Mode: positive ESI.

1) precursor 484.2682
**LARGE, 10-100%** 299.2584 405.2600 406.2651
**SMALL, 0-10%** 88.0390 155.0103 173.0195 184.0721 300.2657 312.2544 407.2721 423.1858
Probably LPS 15:0, C21H42NO9P, as [M+H]+. Confidence 0.84. Eluted at 6.0 min.
Assigned peaks: m/z 88.0390 C3H6NO2+ | m/z 155.0103 C3H8O5P+ | m/z 299.2584 C18H35O3+

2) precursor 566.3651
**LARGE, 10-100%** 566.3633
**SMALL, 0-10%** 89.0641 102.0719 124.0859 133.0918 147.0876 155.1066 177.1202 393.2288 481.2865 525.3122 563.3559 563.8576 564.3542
By mass alone: 155.1066 C9H15O2+, 124.0859 C6H10N3+. Eluted at 6.2 min.

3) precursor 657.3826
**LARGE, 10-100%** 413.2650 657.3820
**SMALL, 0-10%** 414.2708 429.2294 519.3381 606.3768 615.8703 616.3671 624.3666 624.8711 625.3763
Tentative composition C32H58NaO12+. This ion alone may not settle the call. Eluted at 5.6 min.

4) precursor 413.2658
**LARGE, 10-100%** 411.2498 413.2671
Tentative composition C24H38NaO4+. Eluted at 5.6 min.

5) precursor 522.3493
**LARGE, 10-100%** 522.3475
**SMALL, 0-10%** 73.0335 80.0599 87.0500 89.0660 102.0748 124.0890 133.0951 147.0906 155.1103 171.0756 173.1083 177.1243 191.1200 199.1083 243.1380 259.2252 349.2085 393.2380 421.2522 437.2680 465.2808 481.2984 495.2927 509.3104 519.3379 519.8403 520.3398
By mass alone: 171.0756 C7H11N2O3+, 147.0906 C9H11N2+. Eluted at 6.1 min.

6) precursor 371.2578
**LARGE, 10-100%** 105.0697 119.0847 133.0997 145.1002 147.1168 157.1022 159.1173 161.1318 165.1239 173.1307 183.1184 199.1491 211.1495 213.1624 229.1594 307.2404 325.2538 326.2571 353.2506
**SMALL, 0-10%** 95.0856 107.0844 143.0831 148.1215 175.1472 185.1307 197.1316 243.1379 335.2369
The ion is C24H35O3+. This scan alone may not settle the call. Confidence 0.98. Eluted at 5.7 min.
Assigned peaks: m/z 95.0856 C7H11+ | m/z 105.0697 C8H9+ | m/z 107.0844 C8H11+ | m/z 119.0847 C9H11+ | m/z 145.1002 C11H13+ | m/z 147.1168 C11H15+ | m/z 161.1318 C12H17+ | m/z 175.1472 C13H19+ | m/z 185.1307 C14H17+ | m/z 197.1316 C15H17+ | m/z 213.1624 C16H21+ | m/z 243.1379 C16H19O2+ | m/z 307.2404 C23H31+ (loss of CH2O2 + H2O) | m/z 335.2369 C24H31O+ (loss of 2 H2O)

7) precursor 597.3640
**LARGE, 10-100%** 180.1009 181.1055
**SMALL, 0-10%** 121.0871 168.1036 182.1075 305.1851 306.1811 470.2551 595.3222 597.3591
[M+H]+ of C33H48N4O6; best candidate, uncertain: Stercobilinogen, CCC1C(=O)NC(Cc2[nH]c(Cc3[nH]c(CC4NC(=O)C(C)C4CC)c(C)c3CCC(=O)O)c(CCC(=O)O)c2C)C1C. Likely class: Tetrapyrroles and derivatives. Confidence 0.69. Eluted at 5.3 min.
Assigned peaks: m/z 180.1009 C10H14NO2+ | m/z 305.1851 C17H25N2O3+ | m/z 306.1811 C16H24N3O3+ | m/z 597.3591 precursor
Chance of each structure for C33H48N4O6 [M+H]+: Stercobilinogen, CCC1C(=O)NC(Cc2[nH]c(Cc3[nH]c(CC4NC(=O)C(C)C4CC)c(C)c3CCC(=O)O)c(CCC(=O)O)c2C)C1C: 69% | other: 31%

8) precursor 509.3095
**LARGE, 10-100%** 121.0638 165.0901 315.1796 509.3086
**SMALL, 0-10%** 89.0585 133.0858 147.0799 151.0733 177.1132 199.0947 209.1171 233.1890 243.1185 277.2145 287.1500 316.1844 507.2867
By mass alone: 133.0858 C6H13O3+, 89.0585 C4H9O2+. Eluted at 6.1 min.

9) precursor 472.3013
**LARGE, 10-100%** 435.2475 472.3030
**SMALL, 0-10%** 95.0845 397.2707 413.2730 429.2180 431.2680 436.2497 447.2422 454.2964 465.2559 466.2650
The ion is C26H43NNaO5+. This scan alone may not settle the call. Eluted at 5.3 min.

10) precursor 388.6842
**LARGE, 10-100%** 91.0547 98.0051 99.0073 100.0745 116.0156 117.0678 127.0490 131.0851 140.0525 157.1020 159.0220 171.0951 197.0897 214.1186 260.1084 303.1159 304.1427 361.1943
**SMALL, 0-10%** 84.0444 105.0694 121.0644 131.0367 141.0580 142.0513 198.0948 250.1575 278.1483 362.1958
By mass alone: 131.0851 C10H11+, 127.0490 C5H7N2O2+, 105.0694 C8H9+, 91.0547 C7H7+, 84.0444 C4H6NO+. Eluted at 5.2 min.

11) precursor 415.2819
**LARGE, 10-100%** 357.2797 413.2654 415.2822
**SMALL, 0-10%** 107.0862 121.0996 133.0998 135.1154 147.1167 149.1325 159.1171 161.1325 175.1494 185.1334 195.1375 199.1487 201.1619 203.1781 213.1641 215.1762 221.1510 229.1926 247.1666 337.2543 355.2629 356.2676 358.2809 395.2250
The ion is C24H40NaO4+. Eluted at 5.9 min.

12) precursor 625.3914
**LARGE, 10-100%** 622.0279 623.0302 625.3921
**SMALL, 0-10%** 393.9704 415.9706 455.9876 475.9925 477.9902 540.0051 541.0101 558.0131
Tentative composition C34H57O10+. The call may need more than this one scan. Eluted at 6.1 min.

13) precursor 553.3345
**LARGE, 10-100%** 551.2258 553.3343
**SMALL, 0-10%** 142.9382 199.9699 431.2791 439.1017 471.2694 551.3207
Tentative composition C28H50NaO9+. This ion alone may not settle the call. Eluted at 6.1 min.

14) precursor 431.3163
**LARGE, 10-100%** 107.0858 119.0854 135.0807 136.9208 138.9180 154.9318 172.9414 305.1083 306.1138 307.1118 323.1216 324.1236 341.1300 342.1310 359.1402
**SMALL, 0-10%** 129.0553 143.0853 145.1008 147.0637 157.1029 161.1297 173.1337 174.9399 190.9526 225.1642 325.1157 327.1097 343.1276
Tentative composition C27H43O4+. Some main peaks are unassigned, so the spectrum may be mixed. Eluted at 5.7 min.

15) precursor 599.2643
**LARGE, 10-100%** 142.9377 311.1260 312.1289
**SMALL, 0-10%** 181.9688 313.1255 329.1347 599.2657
Tentative composition C34H37N4O6+. The selected precursor is its M+2 isotope peak. Confidence 0.62. Eluted at 5.7 min.

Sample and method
Species: Homo sapiens
Mass spectrometer: maXis
Study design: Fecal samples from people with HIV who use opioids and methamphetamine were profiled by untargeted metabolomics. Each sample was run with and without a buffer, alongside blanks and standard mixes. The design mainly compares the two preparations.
Preparation in this study: Feces extracted in 50% MeOH with sulfamethazine, diluted 10x, C18 reversed-phase UHPLC on a Bruker maXis Impact QTOF.
Extract: 50% methanol
Clinical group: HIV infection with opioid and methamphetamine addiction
Material: feces
Treatment: no buffer
Method: C18 RP-UHPLC, Bruker maXis Impact
Project: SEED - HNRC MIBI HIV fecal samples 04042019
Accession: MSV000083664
